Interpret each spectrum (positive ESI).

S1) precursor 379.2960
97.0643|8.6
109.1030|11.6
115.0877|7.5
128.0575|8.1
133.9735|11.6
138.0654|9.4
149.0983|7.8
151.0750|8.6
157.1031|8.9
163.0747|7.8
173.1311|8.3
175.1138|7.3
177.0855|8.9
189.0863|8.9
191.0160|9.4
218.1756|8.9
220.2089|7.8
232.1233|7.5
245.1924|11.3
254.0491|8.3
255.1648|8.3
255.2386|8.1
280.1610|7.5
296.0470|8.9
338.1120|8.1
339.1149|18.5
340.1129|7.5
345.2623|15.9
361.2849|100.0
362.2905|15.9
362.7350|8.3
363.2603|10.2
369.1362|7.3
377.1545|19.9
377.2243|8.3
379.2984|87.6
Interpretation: Tentative composition C22H39N2O3+. Eluted at 4.4 min.

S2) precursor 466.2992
85.0668|3.4
103.0361|3.1
119.0827|3.8
121.0989|3.7
126.0218|6.1 C2H8NO3S+
135.1175|8.4 C10H15+
146.0612|3.6
182.1649|4.1
191.1400|7.2
196.1120|43.3 C14H14N+
196.1414|4.8
197.1176|9.6
201.1364|4.4
201.1617|4.4
203.1785|4.7 C15H23+
213.1760|3.4
221.1298|3.9
224.1097|6.9 C12H18NOS+
225.1708|3.4
238.8517|3.4
251.1855|3.3
252.1399|100.0 C17H18NO+
253.1399|49.6
277.1031|3.9
299.2048|3.4
323.2677|5.7
327.0122|3.3
340.1022|3.2
341.2863|13.1
342.3037|6.5
381.1956|3.6
407.2160|3.4
446.2291|3.5
463.2212|30.6
464.2184|21.2
466.2961|48.5 precursor
Interpretation: Tentative composition C26H44NO4S+. Eluted at 4.5 min.
Candidates for C26H45NO5S [M+H-H2O]+, with the chance of each: Taurolithocholic acid, CC(CCC(=O)NCCS(=O)(=O)O)C1CCC2C3CCC4CC(O)CCC4(C)C3CCC12C 0.25 | other 0.75

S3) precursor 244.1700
107.0838|0.8
109.9389|1.5
110.1047|0.8
115.0530|0.7
130.0654|0.6 C9H8N+ (C7H14O lost)
133.1045|0.8
145.0275|0.9
153.1289|0.7
155.0435|0.6
159.0681|14.4 C10H9NO+•
160.0727|1.9
172.0769|7.5 C11H10NO+ (piece *CCc1cc(=O)c2ccccc2[nH]1)
173.0779|2.1
174.0890|1.1
175.1473|0.6 C13H19+ (C3H3NO lost)
178.9864|0.9
180.1008|1.4
185.0796|0.6
186.0835|1.0
187.0211|1.1
189.0539|0.7
191.0572|0.7
197.1161|0.6
202.0957|1.4
205.0760|0.7
216.0947|1.5
220.0683|1.4
242.1533|0.7
242.2305|1.0
244.1701|100.0 precursor
Interpretation: [M+H]+ of C16H21NO, probably HHQ, CCCCCCCc1cc(=O)c2ccccc2[nH]1. A better scan would help confirm this. Eluted at 4.6 min.
Candidates for C16H21NO [M+H]+, with the chance of each: HHQ, CCCCCCCc1cc(=O)c2ccccc2[nH]1 0.81 | other 0.19

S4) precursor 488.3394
121.0638|6.8
122.0737|5.2
122.0992|4.9
123.0815|6.3 C8H11O+
133.0621|4.6
135.0823|12.8
147.0774|5.0
159.1137|7.5
161.0974|5.2
161.1337|29.5 C12H17+
162.1357|16.6
203.1443|4.5 C14H19O+
211.1479|4.7 C16H19+
213.1662|4.5
269.1869|4.8
271.2072|51.5 C19H27O+
272.2081|18.8
273.2179|6.3
379.2632|5.1 C26H35O2+ (C3H11NO3 lost)
381.2815|14.7 C26H37O2+ (C3H9NO3 lost)
394.2912|4.5
408.2913|4.8 C27H38NO2+ (C2H8O3 lost)
410.3043|34.2 C27H40NO2+ (C2H6O3 lost)
411.3027|14.6
412.3110|5.2
426.3017|13.8 C27H40NO3+ (C2H6O2 lost)
427.2948|7.5
428.3152|76.1 C27H42NO3+ (C2H4O2 lost)
429.3228|24.8 C27H43NO3+•
430.3349|16.3
441.2984|12.3 C28H41O4+ (CH5NO lost)
470.3286|16.6 C29H44NO4+ (H2O lost)
471.3313|6.3
472.3480|4.6
486.3202|22.6
488.3367|100.0 precursor
Interpretation: Ion C29H46NO5+, likely [M+H]+ of C29H45NO5; structure open. Eluted at 4.4 min.

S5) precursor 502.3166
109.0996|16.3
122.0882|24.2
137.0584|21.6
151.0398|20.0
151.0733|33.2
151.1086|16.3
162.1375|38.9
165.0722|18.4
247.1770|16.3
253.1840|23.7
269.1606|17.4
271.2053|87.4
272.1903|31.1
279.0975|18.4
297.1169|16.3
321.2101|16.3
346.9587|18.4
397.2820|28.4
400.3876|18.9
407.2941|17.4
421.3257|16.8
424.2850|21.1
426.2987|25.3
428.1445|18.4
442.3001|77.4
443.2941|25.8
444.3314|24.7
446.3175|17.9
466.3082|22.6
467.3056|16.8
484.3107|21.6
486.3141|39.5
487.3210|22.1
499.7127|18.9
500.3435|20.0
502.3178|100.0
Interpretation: Tentative composition C29H44NO6+. A better scan would help confirm this. Some main peaks are unassigned, so the spectrum may be mixed. Eluted at 4.5 min.

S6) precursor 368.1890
91.0563|1.8
95.0859|1.9 C7H11+
107.0832|2.6
116.0736|2.4
117.0728|2.6 C6H13S+
119.0849|1.9 C9H11+
122.0339|2.1
122.1031|1.5
127.0225|1.6
129.0692|2.0 C10H9+
132.0109|15.7 C4H6NO2S+
136.1151|1.6
137.0594|3.8 C8H9O2+
145.1019|1.6 C11H13+
147.1170|2.0 C11H15+
151.0585|2.0 C9H11S+
159.0441|1.6 C10H7O2+
160.0422|2.8 C6H10NO2S+
177.0550|13.4 C10H9O3+ (C9H21NOS lost)
184.1321|2.0
187.1546|2.8
192.0380|4.3
193.1032|2.1
195.1217|1.6
216.8356|1.6
247.0896|1.5
264.1977|2.1 C16H26NO2+ (C3H4O2S lost)
278.0986|1.9 C15H18O3S+•
308.1672|10.4 C17H26NO2S+ (C2H4O2 lost)
309.1728|4.2
322.0954|1.6
322.1884|17.8
323.1856|2.8
350.1684|1.7
352.0905|4.7
368.1897|100.0 precursor
Interpretation: Ion C19H30NO4S+, likely [M+H]+ of C19H29NO4S; structure open. A better scan would help confirm this. Eluted at 4.4 min.

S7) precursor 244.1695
97.0330|0.7
117.0708|0.7 C9H9+ (C7H13NO lost)
130.0677|0.6
139.1110|0.6 C9H15O+ (C7H7N lost)
146.0605|0.6 C9H8NO+ (C7H14 lost)
159.0674|12.6 C10H9NO+•
160.0734|2.7
172.0770|3.8
173.0822|2.6
175.0887|0.8
202.2167|0.8
212.0455|0.7
213.0402|0.6
218.9836|0.8
225.1944|1.0
225.8857|0.6
242.2873|1.2
244.1699|100.0 precursor
Interpretation: Ion C16H22NO+, likely [M+H]+ of C16H21NO; structure open. A better scan would help confirm this. Eluted at 4.6 min.
Candidates for C16H21NO [M+H]+, with the chance of each: HHQ, CCCCCCCc1cc(=O)c2ccccc2[nH]1 0.09 | 2-(5-methylhexyl)-1H-quinolin-4-one, CC(C)CCCCc1cc(=O)c2ccccc2[nH]1 0.03 | other 0.88

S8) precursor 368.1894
79.0222|3.5 C2H7OS+
116.0704|9.7 C5H10NO2+
132.0103|9.6
133.0202|3.4
134.0285|10.4
137.0600|7.6 C8H9O2+
145.0311|14.7 C6H9O2S+
149.0569|4.0
151.0750|2.8 C9H11O2+
161.0224|3.5
175.1148|4.7 C9H19OS+ (C10H11NO3 lost)
177.0556|38.5 C10H9O3+ (C9H21NOS lost)
178.0616|6.0
180.0925|3.8
189.1302|3.6 C10H21OS+ (C9H9NO3 lost)
190.0674|2.8
192.0998|2.8
232.0530|2.8
246.2221|4.1 C17H28N+ (C2H2O4S lost)
248.0792|2.8
262.1609|6.6 C19H20N+ (H10O4S lost)
281.0835|3.4 C14H17O4S+ (C5H13N lost)
285.1106|3.5
295.0990|3.4 C15H19O4S+ (C4H11N lost)
305.0883|5.1
306.0895|3.2
308.1651|4.9
308.2520|2.8
309.1700|5.4
322.1820|19.9 C18H28NO2S+ (CH2O2 lost)
334.0786|6.2
349.1667|7.4
351.0883|5.6
352.0895|5.3
358.7555|2.9
368.1893|100.0 precursor
Interpretation: Ion C19H30NO4S+, likely [M+H]+ of C19H29NO4S; structure open. A better scan would help confirm this. Eluted at 4.4 min.

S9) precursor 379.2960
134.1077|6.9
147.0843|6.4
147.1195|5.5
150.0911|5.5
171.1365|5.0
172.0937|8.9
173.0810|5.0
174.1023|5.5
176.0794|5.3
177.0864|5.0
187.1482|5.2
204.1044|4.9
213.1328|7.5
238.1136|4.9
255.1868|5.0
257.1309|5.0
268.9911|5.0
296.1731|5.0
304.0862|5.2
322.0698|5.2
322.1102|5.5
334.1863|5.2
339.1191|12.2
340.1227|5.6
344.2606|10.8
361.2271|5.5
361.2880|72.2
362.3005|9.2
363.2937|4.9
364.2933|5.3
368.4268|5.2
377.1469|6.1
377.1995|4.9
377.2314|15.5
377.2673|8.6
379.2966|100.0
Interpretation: Tentative composition C22H39N2O3+. A better scan would help confirm this. Eluted at 4.5 min.

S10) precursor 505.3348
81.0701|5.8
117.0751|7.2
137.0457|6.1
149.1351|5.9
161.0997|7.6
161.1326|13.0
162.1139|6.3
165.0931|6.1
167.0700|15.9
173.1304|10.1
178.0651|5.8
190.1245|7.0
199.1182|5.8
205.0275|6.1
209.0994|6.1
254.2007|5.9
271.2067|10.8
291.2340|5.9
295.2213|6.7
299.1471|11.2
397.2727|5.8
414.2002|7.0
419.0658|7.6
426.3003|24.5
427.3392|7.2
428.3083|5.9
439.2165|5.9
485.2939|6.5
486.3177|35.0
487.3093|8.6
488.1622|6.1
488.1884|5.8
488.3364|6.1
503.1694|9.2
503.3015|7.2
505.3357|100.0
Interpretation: Composition C24H50NaO9+; not identified further. Another ion of the same compound would help confirm this. Eluted at 4.4 min.

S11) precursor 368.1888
86.0076|2.2
91.0547|1.6 C7H7+
105.0690|2.5 C8H9+
116.0705|2.9 C5H10NO2+
117.0706|5.3 C9H9+
119.0857|3.1 C9H11+
121.1016|4.6 C9H13+
131.0860|2.7 C10H11+
131.9547|1.5
131.9900|1.4
132.0118|25.3 C4H6NO2S+
132.0896|1.7
133.0140|2.8
134.0271|1.7 C4H8NO2S+
137.0402|1.4
145.0302|2.7
145.0960|2.2
146.0295|2.4
151.0379|2.3
154.0788|1.3
160.0428|2.5 C6H10NO2S+
168.1220|1.4
177.0555|14.8 C10H9O3+ (C9H21NOS lost)
192.0291|2.9 C9H6NO4+ (C10H24S lost)
204.1761|3.0 C14H22N+ (C5H8O4S lost)
221.1348|1.4 C14H21S+ (C5H9NO4 lost)
251.9646|1.5
262.1667|4.9
285.0981|1.4
308.1650|18.0
315.2015|1.8
322.1451|2.0
322.1871|11.5
323.1884|5.6
327.0613|1.6
368.1891|100.0 precursor
Interpretation: Ion C19H30NO4S+, likely [M+H]+ of C19H29NO4S; structure open. Eluted at 4.4 min.

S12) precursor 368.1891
88.0428|2.0
95.0865|3.6 C7H11+
116.0702|4.3
117.0687|1.9
119.0845|3.1
121.1028|4.1
131.0157|1.9 C5H7O2S+
132.0129|21.5
133.1021|2.9 C10H13+
134.0057|1.8
145.1031|2.5
146.0286|2.2
149.0617|2.1
151.0740|1.7
158.0303|2.1
159.1158|2.0
160.0449|1.8
161.1320|1.7 C12H17+
175.1544|2.0
177.0572|9.0
178.0588|2.4
187.1470|2.8
192.0311|2.5
204.1753|3.3 C14H22N+ (C5H8O4S lost)
211.1413|2.1
219.1168|1.8 C17H15+ (C2H15NO4S lost)
262.1647|6.1
263.1595|1.7
264.0745|1.6
291.0615|1.9
308.1691|19.4 C17H26NO2S+ (C2H4O2 lost)
309.1707|2.6
322.1854|12.6 C18H28NO2S+ (CH2O2 lost)
323.1890|3.0
324.1868|1.6
368.1900|100.0 precursor
Interpretation: Tentative composition C19H30NO4S+. A better scan would help confirm this. Eluted at 4.4 min.

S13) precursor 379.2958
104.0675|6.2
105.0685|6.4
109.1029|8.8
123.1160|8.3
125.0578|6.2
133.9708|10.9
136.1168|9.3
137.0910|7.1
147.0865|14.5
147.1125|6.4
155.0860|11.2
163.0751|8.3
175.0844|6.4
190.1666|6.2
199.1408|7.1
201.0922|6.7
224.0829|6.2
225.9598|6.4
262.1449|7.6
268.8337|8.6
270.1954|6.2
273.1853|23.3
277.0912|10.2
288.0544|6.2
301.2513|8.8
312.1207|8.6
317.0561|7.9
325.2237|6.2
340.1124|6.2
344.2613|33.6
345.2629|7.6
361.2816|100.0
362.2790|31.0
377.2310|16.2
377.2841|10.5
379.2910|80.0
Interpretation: Small ions: 155.0860 C12H11+, 147.1125 C6H15N2O2+. Eluted at 4.4 min.

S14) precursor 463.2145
117.0707|2.3
196.1118|28.0 C14H14N+
197.1171|2.7
224.0764|2.1
224.1052|6.2
235.9269|2.2
252.1380|100.0 C17H18NO+
253.1425|21.3
254.1525|2.7
257.1253|3.8
267.1772|2.3
425.2774|2.2
463.2142|63.2 precursor
Interpretation: [M+H]+ of C28H31ClN2O2; best candidate, uncertain: desmethyl loperamide, CNC(=O)C(CCN1CCC(O)(c2ccc(Cl)cc2)CC1)(c1ccccc1)c1ccccc1. A better scan would help confirm this. Eluted at 4.4 min.
Candidates for C28H31ClN2O2 [M+H]+, with the chance of each: desmethyl loperamide, CNC(=O)C(CCN1CCC(O)(c2ccc(Cl)cc2)CC1)(c1ccccc1)c1ccccc1 0.57 | other 0.43

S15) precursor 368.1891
95.0857|1.9 C7H11+
105.0705|2.0 C8H9+
109.1009|2.8 C8H13+
116.0703|3.1 C5H10NO2+
117.0654|3.3
131.0864|2.4 C10H11+
132.0107|26.5 C4H6NO2S+
132.0798|1.9
137.0569|2.1
145.0276|3.9 C9H5O2+
145.1019|3.1 C11H13+
146.0314|2.2
147.1204|2.7 C8H19S+
149.0959|3.5 C10H13O+
150.1260|2.6
160.0300|2.1
160.0465|3.4
161.1329|3.4 C12H17+
163.1120|2.4 C11H15O+
177.0566|18.1 C13H7N+•
186.1344|2.1
192.0297|5.2 C9H6NO4+ (C10H24S lost)
219.0687|2.0 C9H15O4S+ (C10H15N lost)
219.1241|2.2
235.1408|2.1
247.9327|2.5
253.0863|3.3
262.1641|4.2 C16H24NS+ (C3H6O4 lost)
308.1677|19.1 C17H26NO2S+ (C2H4O2 lost)
309.1646|2.5
322.1849|8.6 C18H28NO2S+ (CH2O2 lost)
323.1312|2.8 C17H23O4S+ (C2H7N lost)
323.1958|2.1
324.1783|2.7
351.0888|2.4
368.1887|100.0 precursor
Interpretation: Tentative composition C19H30NO4S+. Eluted at 4.4 min.

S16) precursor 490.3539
133.1037|11.1
135.0793|11.7
149.0969|11.4 C10H13O+
156.1006|9.2
161.1318|55.0 C12H17+
173.1291|10.1
231.1701|8.0
255.2112|19.1 C19H27+
269.1909|8.1 C19H25O+
271.2088|63.0
272.2111|19.5
273.2225|42.4 C19H29O+
381.2876|11.9 C22H39NO4+•
382.2846|8.9
383.2964|17.3 C26H39O2+ (C3H9NO3 lost)
393.2740|15.2
399.2943|12.2 C29H37N+•
410.3082|47.1 C27H40NO2+ (C2H8O3 lost)
411.3150|25.9 C27H41NO2+•
412.3271|20.0
413.3252|17.4 C24H45O5+ (C5H3N lost)
428.3176|72.0 C27H42NO3+ (C2H6O2 lost)
429.3213|15.2
430.3306|91.1 C27H44NO3+ (C2H4O2 lost)
430.3809|7.4
431.2969|10.7
431.3311|11.0
441.2682|11.6
441.2992|19.7 C28H41O4+ (CH7NO lost)
442.3158|9.9
470.3329|26.6
471.3550|8.7
472.3441|17.1 C29H46NO4+ (H2O lost)
487.3235|28.3
488.3399|78.0
490.3530|100.0 precursor
Interpretation: Ion C29H48NO5+, likely [M+H]+ of C29H47NO5; structure open. Eluted at 4.4 min.

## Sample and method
Organism: Homo sapiens
Mass spectrometer: maXis impact HD
Method: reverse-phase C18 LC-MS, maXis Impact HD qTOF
Material: stool (fecal swab)
Extract: 90% ethanol-water
Data set: American Gut Phase 1 - Metabolomics
